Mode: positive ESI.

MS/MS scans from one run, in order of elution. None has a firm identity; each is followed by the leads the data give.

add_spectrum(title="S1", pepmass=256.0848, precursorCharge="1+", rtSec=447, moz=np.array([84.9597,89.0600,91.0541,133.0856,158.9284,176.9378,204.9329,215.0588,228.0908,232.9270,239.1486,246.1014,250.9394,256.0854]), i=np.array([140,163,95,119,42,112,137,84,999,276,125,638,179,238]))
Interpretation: Neutral losses: CO to 228.0908. By mass alone: 91.0541 C7H7+, 89.0600 C4H9O2+.

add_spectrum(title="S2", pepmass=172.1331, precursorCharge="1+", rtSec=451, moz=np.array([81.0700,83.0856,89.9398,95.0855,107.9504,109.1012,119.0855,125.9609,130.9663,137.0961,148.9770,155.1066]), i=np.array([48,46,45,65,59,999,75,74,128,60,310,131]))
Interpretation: C9H18NO2+; most likely C9H14O2 as [M+NH4]+. No structure assigned. Confidence 0.81.

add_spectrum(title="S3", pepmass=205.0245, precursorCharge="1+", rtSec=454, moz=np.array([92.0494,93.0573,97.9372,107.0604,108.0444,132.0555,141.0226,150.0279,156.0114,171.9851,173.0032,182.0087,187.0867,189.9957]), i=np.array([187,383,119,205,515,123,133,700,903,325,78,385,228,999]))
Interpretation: No confident match or formula.

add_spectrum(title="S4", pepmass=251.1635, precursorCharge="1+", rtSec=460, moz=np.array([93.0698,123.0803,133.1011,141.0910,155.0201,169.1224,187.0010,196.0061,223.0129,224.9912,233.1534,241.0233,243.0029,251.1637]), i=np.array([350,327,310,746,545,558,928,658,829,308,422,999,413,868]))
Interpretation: Main product ions: 233.1534 C15H21O2+, 169.1224 C10H17O2+, 141.0910 C8H13O2+, 133.1011 C10H13+, 123.0803 C8H11O+, 93.0698 C7H9+. Best ion formula, uncertain: C15H23O3+. Confidence 0.76.

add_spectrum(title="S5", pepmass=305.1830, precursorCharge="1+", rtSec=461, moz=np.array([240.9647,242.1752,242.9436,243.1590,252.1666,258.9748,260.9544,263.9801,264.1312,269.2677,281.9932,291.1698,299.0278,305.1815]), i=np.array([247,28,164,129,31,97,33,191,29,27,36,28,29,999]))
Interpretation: Not annotated.

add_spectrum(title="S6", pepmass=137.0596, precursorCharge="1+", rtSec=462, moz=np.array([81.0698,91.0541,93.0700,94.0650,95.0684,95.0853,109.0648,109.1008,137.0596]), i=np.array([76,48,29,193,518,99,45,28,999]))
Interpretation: C8H9O2+; most likely C8H8O2 as [M+H]+. No structure assigned.

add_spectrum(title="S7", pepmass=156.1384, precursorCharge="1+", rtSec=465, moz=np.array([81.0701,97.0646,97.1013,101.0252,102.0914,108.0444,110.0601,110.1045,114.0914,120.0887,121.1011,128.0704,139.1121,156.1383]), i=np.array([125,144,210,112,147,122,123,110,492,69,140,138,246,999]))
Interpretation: C9H18NO+; most likely C9H17NO as [M+H]+. No structure assigned. Confidence 0.76.

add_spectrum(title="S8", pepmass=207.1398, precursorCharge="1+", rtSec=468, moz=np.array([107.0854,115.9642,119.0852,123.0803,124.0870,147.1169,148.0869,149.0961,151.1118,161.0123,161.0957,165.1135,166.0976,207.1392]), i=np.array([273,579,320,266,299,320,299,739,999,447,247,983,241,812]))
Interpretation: By mass alone: 147.1169 C11H15+, 107.0854 C8H11+.

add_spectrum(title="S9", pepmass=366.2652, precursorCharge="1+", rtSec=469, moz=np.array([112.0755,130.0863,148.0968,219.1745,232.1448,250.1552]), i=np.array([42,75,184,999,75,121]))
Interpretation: Best ion formula, uncertain: C21H36NO4+. Confidence 0.63.
Chance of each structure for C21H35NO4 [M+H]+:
  CC(=O)OCCN(CCO)Cc1cc(C(C)(C)C)c(O)c(C(C)(C)C)c1 (in silico) (0.17)
  other (0.83)

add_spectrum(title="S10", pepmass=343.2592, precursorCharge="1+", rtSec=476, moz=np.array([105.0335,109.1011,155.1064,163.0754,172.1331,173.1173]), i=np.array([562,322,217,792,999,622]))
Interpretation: Best ion formula, uncertain: C18H35N2O4+. Confidence 0.83.

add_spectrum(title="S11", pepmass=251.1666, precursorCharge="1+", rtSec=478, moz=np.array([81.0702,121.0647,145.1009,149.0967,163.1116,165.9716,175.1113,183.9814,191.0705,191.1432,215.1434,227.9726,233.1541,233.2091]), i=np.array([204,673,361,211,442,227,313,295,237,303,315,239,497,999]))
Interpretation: By mass alone: 149.0967 C10H13O+.

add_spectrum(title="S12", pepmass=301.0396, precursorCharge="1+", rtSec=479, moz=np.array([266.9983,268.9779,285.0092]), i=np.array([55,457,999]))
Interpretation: Reads as siloxane background ion. Confidence 0.95.

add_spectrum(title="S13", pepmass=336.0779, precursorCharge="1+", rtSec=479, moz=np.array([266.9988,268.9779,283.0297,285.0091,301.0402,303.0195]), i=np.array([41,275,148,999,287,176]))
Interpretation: Reads as siloxane background ion. Confidence 0.95.

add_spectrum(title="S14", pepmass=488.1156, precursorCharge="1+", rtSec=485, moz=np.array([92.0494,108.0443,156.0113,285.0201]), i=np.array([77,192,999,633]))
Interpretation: Tentative formulas, best first: C27H22NO6S+, score 0.16. By mass alone: 92.0494 C6H6N+.

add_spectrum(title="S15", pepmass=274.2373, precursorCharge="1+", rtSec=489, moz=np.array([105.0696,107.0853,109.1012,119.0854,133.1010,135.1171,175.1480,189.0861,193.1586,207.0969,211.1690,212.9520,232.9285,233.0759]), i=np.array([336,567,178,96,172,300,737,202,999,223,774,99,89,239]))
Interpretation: C15H32NO3+; most likely C15H28O3 as [M+NH4]+. No structure assigned. Confidence 0.73.

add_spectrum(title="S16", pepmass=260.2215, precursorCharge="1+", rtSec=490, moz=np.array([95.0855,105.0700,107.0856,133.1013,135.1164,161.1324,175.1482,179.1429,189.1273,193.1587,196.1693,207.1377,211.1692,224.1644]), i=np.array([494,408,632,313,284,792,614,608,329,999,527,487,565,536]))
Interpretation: Main product ions: 193.1587 C13H21O+, 161.1324 C12H17+. Best ion formula, uncertain: C14H30NO3+. Confidence 0.61.

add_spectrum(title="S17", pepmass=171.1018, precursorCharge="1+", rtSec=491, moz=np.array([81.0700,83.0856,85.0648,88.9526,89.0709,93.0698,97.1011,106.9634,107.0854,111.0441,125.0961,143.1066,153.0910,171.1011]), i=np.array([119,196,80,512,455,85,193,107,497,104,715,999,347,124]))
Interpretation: Main product ions: 143.1066 C8H15O2+, 125.0961 C8H13O+, 107.0854 C8H11+. C9H15O3+; most likely C9H14O3 as [M+H]+. No structure assigned. Confidence 0.87.
Chance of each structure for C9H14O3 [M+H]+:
  3-butyl-5-hydroxy-5-methylfuran-2-one, CCCCC1=CC(C)(O)OC1=O (0.11)
  4-butyl-3-hydroxy-2-methyl-2H-furan-5-one, CCCCC1=C(O)C(C)OC1=O (0.04)
  5-pentanoyloxolan-2-one, CCCCC(=O)C1CCC(=O)O1 (0.04)
  other (0.81)

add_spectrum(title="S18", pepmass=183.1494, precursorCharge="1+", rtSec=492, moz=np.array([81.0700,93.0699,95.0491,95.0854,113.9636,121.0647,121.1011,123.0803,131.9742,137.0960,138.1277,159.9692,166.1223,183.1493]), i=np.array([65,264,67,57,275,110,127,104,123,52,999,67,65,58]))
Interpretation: Tentative formulas, best first: C10H19N2O+, score 0.81. Under C10H19N2O+: peaks explained: 138.1277 C9H16N+, 123.0803 C8H11O+, 121.1011 C9H13+, 93.0699 C7H9+. Neutral losses: CH3NO to 138.1277.

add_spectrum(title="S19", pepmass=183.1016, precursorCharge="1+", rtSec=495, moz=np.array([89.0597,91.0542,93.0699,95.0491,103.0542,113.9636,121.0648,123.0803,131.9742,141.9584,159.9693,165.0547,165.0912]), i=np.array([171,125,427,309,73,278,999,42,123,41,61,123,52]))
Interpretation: Main product ions: 121.0648 C8H9O+, 93.0699 C7H9+. Tentatively 2-(2-phenoxyethoxy)ethanol, OCCOCCOc1ccccc1 (C10H14O3, [M+H]+). Confidence 0.67.
Chance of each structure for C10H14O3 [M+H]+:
  2-(2-phenoxyethoxy)ethanol, OCCOCCOc1ccccc1 (0.67)
  other (0.33)

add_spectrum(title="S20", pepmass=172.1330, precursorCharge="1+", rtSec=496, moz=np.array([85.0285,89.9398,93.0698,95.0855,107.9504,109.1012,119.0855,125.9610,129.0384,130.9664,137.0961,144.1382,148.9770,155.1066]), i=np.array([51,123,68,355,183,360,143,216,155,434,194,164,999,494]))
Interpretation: C9H18NO2+; most likely C9H14O2 as [M+NH4]+. No structure assigned. Much of the strong signal is not assigned to this ion.

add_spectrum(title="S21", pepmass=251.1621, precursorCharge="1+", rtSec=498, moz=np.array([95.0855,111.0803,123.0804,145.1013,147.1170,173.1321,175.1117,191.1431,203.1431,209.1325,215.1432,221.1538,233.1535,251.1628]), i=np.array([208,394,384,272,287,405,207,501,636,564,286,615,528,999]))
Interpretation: Best ion formula, uncertain: C13H24NaO3+. This ion alone may not settle the call. Confidence 0.61.

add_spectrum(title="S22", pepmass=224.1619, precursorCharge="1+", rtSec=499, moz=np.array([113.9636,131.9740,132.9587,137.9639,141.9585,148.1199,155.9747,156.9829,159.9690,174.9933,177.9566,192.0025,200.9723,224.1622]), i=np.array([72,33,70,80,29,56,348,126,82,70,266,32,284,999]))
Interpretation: Composition C11H23NNaO2+; not identified further. This ion alone may not settle the call. Much of the strong signal is not assigned to this ion.

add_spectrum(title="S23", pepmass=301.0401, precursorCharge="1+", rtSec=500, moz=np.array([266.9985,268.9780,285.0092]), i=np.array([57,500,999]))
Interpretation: Reads as siloxane background ion. Confidence 0.95.

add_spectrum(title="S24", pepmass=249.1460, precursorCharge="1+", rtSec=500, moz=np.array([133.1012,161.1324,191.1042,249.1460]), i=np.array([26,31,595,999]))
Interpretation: C13H22NaO3+; most likely C13H22O3 as [M+Na]+. No structure assigned. Confidence 0.81.

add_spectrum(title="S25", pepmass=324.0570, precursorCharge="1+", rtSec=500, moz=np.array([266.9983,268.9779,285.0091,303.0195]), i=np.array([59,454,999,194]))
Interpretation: Reads as siloxane background ion. Confidence 0.95.

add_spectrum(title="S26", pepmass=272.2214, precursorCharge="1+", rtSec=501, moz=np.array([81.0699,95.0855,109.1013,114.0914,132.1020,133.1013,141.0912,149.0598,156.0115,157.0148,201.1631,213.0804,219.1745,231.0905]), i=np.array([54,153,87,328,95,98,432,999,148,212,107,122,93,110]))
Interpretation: Tentative formulas, best first: C15H30NO3+, score 0.39. By mass alone: 109.1013 C8H13+, 95.0855 C7H11+, 81.0699 C6H9+.

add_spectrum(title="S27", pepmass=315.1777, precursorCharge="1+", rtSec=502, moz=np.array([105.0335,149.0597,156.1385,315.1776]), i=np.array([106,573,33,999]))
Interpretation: C14H28NaO6+; most likely C14H28O6 as [M+Na]+. No structure assigned. This ion alone may not settle the call. Confidence 0.74.

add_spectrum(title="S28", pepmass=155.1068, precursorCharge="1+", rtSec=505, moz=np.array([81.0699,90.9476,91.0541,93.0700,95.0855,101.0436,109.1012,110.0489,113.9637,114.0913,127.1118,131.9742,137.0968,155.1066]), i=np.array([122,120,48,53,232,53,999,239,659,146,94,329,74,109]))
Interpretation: Composition C9H15O2+; not identified further. May be an in-source fragment. Much of the strong signal is not assigned to this ion.

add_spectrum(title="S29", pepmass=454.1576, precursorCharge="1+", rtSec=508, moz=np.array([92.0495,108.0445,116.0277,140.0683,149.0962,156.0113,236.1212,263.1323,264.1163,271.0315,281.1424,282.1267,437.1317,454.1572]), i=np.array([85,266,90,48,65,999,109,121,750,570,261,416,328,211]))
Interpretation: Tentative formulas, best first: C27H24N3O2S+, score 0.50. Neutral losses: NH3 to 437.1317. By mass alone: 92.0495 C6H6N+.
